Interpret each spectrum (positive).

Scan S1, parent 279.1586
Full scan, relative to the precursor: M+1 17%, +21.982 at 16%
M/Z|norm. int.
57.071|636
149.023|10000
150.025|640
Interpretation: [M+H]+ of C16H22O4; a weak lead is Dibutyl phthalate, CCCCOC(=O)c1ccccc1C(=O)OCCCC or something close to it. Class: Benzene and substituted derivatives. Elutes at 198 s. CE 40.
Peaks:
- 57.071: C4H9+
- 149.023: C8H5O3+
Structure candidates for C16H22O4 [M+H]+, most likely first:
- Dibutyl phthalate, CCCCOC(=O)c1ccccc1C(=O)OCCCC 0.56
- Diisobutyl phthalate, CC(C)COC(=O)c1ccccc1C(=O)OCC(C)C 0.08
- other 0.36

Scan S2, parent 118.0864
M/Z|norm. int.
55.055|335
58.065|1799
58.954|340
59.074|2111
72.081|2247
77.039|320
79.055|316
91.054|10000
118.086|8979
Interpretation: The ion is C5H12NO2+. The spectrum may be mixed. Elutes at 198 s. CE 40.

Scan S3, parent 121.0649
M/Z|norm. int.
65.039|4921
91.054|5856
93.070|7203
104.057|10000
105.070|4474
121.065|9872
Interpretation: The ion is C8H9O+. The spectrum may be mixed. Elutes at 198 s. CE 40.
Peaks:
- 65.039: C5H5+ (loss of C3H4O)
- 91.054: C7H7+ (loss of CH2O)
- 93.070: C7H9+ (loss of CO)
- 121.065: precursor

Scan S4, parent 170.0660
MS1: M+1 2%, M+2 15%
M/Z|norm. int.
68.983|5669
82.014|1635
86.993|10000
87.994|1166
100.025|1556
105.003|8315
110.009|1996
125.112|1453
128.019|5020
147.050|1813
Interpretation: Likely magnesium adduct ion: MgC6H12NO3+. Elutes at 198 s. CE 40.

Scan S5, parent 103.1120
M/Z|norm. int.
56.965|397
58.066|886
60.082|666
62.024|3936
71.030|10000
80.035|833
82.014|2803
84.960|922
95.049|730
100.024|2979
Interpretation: Small ions: 58.066 C3H8N+. No formula scored well. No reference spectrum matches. The spectrum may be mixed. Elutes at 198 s. CE 40.

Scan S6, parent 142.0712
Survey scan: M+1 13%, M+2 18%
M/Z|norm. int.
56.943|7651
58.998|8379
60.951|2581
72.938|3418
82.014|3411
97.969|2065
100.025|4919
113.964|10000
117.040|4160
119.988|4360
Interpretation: Losses from the precursor: C3H6 to 100.025. No formula scored well. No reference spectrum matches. Elutes at 199 s. CE 40.

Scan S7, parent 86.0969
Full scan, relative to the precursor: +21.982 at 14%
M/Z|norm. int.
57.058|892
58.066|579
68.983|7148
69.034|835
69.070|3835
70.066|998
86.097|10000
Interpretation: Likely formula C5H11N ([M+H]+, ion C5H12N+). Elutes at 199 s. CE 40.

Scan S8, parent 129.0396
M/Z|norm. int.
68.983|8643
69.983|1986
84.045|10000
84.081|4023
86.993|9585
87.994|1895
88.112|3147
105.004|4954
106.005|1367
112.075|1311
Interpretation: Likely magnesium adduct ion: MgC4H9O3+. The spectrum may be mixed. Elutes at 199 s. CE 40.

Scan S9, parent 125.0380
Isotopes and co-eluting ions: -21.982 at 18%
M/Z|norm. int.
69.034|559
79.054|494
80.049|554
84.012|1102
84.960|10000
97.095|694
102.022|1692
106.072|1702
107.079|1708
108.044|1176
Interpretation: No formula scored well. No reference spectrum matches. Elutes at 199 s. CE 40.

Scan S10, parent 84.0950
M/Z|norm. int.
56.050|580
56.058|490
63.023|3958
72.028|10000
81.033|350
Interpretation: No formula scored well. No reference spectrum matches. The spectrum may be mixed. Elutes at 199 s. CE 40.

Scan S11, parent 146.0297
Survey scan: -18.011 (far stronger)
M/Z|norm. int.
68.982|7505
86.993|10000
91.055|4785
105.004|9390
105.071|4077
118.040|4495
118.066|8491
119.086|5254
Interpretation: Likely magnesium adduct ion: MgC3H8NO4+. Elutes at 199 s. CE 40.

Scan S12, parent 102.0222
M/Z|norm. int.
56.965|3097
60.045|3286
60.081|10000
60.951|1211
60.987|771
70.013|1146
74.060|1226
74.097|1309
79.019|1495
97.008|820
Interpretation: Losses from the precursor: C2H7N to 56.965. No formula scored well. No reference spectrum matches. The spectrum may be mixed. Elutes at 199 s. CE 40.

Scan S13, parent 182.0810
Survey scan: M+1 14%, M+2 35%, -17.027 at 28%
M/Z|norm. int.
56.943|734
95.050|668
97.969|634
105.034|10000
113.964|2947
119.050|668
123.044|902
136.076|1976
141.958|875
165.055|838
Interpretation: Likely formula C9H11NO3 ([M+H]+, ion C9H12NO3+). Elutes at 199 s. CE 40.
Peaks:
- 95.050: C6H7O+ (loss of C3H5NO2)
- 105.034: C7H5O+ (loss of C2H7NO2)
- 119.050: C8H7O+ (loss of CH5NO2)
- 123.044: C7H7O2+ (loss of C2H5NO)
- 136.076: C8H10NO+ (loss of CH2O2)
- 165.055: C9H9O3+ (loss of NH3)

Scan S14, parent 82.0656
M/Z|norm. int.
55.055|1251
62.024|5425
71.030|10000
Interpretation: Small ions: 55.055 C4H7+. No formula scored well. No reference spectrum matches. The spectrum may be mixed. Elutes at 199 s. CE 40.

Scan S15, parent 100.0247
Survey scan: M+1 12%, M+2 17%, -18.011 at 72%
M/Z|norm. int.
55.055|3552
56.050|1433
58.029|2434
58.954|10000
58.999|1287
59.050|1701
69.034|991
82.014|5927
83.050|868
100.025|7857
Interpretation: Losses from the precursor: H2O to 82.014. No formula scored well. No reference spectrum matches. Elutes at 199 s. CE 40.

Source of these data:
Organism or sample type: Homo sapiens
Instrument: Thermo Q Exactive HF-X Orbitrap
Study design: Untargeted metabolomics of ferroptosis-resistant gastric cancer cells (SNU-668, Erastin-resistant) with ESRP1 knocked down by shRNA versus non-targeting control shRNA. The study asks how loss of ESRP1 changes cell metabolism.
Sample: strain: SNU-668 Erastin-resistant; method: positive ion mode; genotype: ESRP1 knockdown (shRNA); material: gastric cancer cells; chromatography: Reversed phase; ACQUITY UPLC HSS T3 (100 x 2.1 mm, 1.8 µm)
Data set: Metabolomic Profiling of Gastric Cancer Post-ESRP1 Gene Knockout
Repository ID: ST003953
